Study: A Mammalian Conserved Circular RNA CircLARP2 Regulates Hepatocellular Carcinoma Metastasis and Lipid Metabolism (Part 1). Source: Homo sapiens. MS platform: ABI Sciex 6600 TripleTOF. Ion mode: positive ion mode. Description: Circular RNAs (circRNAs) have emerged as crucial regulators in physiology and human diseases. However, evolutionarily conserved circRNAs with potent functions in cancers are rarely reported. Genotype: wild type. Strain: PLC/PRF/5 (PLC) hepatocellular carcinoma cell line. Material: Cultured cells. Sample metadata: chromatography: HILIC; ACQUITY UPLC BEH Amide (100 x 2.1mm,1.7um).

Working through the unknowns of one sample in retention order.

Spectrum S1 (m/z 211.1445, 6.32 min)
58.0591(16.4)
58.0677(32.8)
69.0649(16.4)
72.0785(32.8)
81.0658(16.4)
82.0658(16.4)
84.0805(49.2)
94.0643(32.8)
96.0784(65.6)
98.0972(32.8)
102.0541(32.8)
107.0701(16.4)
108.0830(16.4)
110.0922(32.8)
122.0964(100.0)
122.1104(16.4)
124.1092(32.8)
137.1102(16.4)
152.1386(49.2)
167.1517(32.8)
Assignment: By mass alone: 122.0964 C8H12N+, 102.0541 C4H8NO2+, 98.0972 C6H12N+, 84.0805 C5H10N+, 82.0658 C5H8N+. Commonly read as 84.0805 (lysine or pipecolate immonium), though other structures fit.

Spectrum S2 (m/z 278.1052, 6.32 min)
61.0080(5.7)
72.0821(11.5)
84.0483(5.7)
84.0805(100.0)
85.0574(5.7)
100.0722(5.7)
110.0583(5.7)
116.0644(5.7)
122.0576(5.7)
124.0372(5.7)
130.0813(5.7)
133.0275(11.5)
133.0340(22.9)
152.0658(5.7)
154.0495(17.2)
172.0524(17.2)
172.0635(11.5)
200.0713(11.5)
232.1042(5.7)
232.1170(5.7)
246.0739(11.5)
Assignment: By mass alone: 84.0805 C5H10N+, 72.0821 C4H10N+. Commonly read as 84.0805 (lysine or pipecolate immonium), though other structures fit.

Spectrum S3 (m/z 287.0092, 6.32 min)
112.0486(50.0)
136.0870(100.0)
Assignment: Ion formula C8H12KN2O5S+; adduct and structure open. This ion alone may not settle the call.

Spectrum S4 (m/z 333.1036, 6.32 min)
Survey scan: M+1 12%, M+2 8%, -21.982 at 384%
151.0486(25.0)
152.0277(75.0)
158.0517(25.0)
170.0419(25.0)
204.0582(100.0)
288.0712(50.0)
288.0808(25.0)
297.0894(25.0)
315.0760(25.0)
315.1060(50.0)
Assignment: Ion formula C14H18N2NaO6+; adduct and structure open. This ion alone may not settle the call.

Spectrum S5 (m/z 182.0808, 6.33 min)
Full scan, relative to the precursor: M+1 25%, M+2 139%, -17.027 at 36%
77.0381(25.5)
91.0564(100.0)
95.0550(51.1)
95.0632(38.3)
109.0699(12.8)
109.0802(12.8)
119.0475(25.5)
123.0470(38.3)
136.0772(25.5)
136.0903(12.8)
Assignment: Ion formula C9H12NO3+; adduct and structure open. Much of the strong signal is not assigned to this ion.

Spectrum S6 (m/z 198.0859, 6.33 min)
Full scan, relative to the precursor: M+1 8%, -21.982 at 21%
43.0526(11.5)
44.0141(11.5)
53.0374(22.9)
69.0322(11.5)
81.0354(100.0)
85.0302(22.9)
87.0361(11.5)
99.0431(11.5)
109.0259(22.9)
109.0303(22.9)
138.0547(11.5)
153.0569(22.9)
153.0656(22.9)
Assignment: Tentative composition C6H13N3NaO3+. This ion alone may not settle the call. Much of the strong signal is not assigned to this ion.

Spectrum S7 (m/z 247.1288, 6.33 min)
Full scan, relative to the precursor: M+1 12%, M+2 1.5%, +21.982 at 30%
55.0528(3.0)
72.0809(100.0) [C4H10N+ (C6H9NO5 lost)]
84.0444(63.8) [C4H6NO+ (C6H13NO4 lost)]
100.0736(3.0)
118.0805(4.5)
130.0476(4.7)
156.1021(9.3) [C8H14NO2+ (C2H5NO3 lost)]
184.0932(14.2)
Assignment: [M+H]+ of C10H18N2O5; best candidate, uncertain: gamma-glutamylvaline, CC(C)C(NC(=O)CCC(N)C(=O)O)C(=O)O. Class: Carboxylic acids and derivatives. (p = 0.68).
Chance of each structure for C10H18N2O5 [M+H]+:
  gamma-glutamylvaline, CC(C)C(NC(=O)CCC(N)C(=O)O)C(=O)O, p=0.68
  2-amino-5-[[(1S)-1-carboxybutyl]amino]-5-oxopentanoic acid, CCCC(NC(=O)CCC(N)C(=O)O)C(=O)O, p=0.04
  not listed, p=0.28

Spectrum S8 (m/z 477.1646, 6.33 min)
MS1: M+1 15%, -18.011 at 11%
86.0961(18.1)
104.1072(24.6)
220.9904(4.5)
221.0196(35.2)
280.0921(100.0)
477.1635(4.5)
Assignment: By mass alone: 104.1072 C5H14NO+, 86.0961 C5H12N+. Commonly read as 104.1072 (choline), 86.0961 (leucine or isoleucine immonium), though other structures fit. Ranked ion formulas (unconfirmed): C19H30N2O10P+ (score 0.09, explains 100%).

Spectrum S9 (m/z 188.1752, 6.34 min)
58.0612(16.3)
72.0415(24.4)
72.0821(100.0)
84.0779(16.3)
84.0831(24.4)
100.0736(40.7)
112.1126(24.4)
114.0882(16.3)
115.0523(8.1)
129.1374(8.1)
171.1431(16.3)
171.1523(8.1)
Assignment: By mass alone: 129.1374 C7H17N2+, 112.1126 C7H14N+, 72.0821 C4H10N+.

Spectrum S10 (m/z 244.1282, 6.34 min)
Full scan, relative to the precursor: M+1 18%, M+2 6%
70.0646(100.0) [C4H8N+ (C6H10N2O4 lost)]
72.0809(3.6)
84.0393(7.1)
86.0935(7.1)
86.1026(7.1)
101.0685(3.6)
130.0492(22.3) [C5H8NO3+ (C5H10N2O lost)]
147.0770(17.8) [C5H11N2O3+ (C5H7NO lost)]
166.0689(7.1)
167.0119(3.6)
203.0498(36.4)
Assignment: [M+H]+ of C10H17N3O4; probably Pro-Gln, NC(=O)CCC(NC(=O)C1CCCN1)C(=O)O or a near isomer. Class: Carboxylic acids and derivatives. (p = 0.79).
Chance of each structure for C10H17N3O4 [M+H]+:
  Pro-Gln, NC(=O)CCC(NC(=O)C1CCCN1)C(=O)O, p=0.79
  not listed, p=0.21

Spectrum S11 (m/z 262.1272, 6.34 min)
57.0326(11.2) [C3H5O+]
59.0732(22.4)
60.0786(11.2)
84.0792(5.6) [C5H10N+ (C6H10O6 lost)]
85.0289(100.0) [C4H5O2+ (C7H15NO4 lost)]
86.0961(5.6) [C5H12N+ (C6H8O6 lost)]
101.0247(16.8)
120.0832(5.6)
129.0751(5.6)
144.0896(5.6)
185.0496(5.6)
218.1440(11.2)
262.1306(5.6) [precursor]
Assignment: Probably CAR 4:1;O2, C11H19NO6, as [M+H]+. (p = 0.74)

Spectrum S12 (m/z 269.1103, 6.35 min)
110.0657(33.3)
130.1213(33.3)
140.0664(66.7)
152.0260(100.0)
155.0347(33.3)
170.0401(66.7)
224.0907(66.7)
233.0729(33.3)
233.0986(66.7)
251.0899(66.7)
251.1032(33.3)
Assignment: Ion formula C10H18N2NaO5+; adduct and structure open. This ion alone may not settle the call. Much of the strong signal is not assigned to this ion.

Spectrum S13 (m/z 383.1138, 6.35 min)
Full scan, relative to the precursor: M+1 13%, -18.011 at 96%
170.0016(3.0)
184.0226(4.1)
203.0518(100.0) [C6H12NaO6+ (C6H12O6 lost)]
255.0982(3.0)
Assignment: Tentative composition C12H24NaO12+. This ion alone may not settle the call. (p = 0.78)

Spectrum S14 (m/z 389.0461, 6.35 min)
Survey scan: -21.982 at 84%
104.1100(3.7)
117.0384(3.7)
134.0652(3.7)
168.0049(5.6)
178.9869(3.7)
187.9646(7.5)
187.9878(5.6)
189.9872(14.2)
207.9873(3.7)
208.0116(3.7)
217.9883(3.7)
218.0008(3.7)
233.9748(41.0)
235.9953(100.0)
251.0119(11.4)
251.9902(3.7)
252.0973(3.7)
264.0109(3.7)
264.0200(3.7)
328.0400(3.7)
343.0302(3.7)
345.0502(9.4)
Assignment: No confident match or formula.

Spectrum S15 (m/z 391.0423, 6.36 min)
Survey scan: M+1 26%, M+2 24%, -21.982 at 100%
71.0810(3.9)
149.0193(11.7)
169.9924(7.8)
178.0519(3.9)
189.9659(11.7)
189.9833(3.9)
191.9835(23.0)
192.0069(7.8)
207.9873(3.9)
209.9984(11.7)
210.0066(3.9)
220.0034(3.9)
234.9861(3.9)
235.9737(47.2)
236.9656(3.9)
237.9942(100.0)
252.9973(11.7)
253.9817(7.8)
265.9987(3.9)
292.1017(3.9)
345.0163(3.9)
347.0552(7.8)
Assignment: Reads as inorganic or metal-containing ion. This scan alone may not settle the call. (p = 0.78)

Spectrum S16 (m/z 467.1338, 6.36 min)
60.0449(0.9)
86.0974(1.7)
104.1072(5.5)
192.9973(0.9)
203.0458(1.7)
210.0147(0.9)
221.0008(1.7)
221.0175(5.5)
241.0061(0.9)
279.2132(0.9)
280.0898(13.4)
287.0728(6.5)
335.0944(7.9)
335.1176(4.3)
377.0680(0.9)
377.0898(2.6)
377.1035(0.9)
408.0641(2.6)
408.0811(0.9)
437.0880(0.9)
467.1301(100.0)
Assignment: Neutral losses: C5H8O4 to 335.0944, C6H12O6 to 287.0728. By mass alone: 104.1072 C5H14NO+, 86.0974 C5H12N+, 60.0449 C2H6NO+. Commonly read as 104.1072 (choline), though other structures fit.

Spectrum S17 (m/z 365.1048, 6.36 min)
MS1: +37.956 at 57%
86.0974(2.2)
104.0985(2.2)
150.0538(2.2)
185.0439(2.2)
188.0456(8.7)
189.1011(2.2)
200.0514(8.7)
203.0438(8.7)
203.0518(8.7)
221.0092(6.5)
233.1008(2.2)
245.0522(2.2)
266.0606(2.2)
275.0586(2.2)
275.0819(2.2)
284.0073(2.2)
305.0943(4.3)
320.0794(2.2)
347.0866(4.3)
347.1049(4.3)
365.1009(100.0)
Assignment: Neutral losses: C6H10O5 to 203.0518, C6H12O6 to 185.0439. By mass alone: 86.0974 C5H12N+. Commonly read as 86.0974 (leucine or isoleucine immonium), though other structures fit.

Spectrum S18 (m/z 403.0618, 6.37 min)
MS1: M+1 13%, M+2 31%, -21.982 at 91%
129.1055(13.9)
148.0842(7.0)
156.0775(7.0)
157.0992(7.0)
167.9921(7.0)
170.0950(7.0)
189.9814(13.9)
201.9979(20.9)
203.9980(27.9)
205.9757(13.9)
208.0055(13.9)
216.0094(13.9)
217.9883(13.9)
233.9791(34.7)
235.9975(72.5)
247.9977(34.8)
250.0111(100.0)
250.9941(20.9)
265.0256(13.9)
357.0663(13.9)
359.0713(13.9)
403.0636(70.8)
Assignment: Neutral losses: CO2 to 359.0713.

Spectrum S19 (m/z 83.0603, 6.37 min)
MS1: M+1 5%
42.0362(100.0)
56.0489(100.0) [C3H6N+ (HCN lost)]
83.0605(50.0) [precursor]
Assignment: Ion formula C4H7N2+; adduct and structure open. Class: Azoles. This scan alone may not settle the call. (p = 0.98)

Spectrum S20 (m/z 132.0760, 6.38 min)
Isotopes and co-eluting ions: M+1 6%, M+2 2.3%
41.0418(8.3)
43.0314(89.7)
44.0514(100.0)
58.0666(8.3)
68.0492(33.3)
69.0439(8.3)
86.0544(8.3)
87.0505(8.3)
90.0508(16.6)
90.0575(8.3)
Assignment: Tentative composition C4H10N3O2+. This spectrum alone may not be enough to confirm it. Much of the strong signal is not assigned to this ion.

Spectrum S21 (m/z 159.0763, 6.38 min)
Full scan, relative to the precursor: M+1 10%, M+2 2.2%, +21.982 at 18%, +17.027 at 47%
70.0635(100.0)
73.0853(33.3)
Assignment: Ion formula C6H11N2O3+; adduct and structure open. This scan alone may not settle the call.

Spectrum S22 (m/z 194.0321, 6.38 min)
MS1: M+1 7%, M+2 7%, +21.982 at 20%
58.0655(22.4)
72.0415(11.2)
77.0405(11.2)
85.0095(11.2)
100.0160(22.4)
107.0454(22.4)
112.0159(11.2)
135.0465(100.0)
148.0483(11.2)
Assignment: Ion formula C6H9KN3O2+; adduct and structure open. This ion alone may not settle the call. Much of the strong signal is not assigned to this ion.
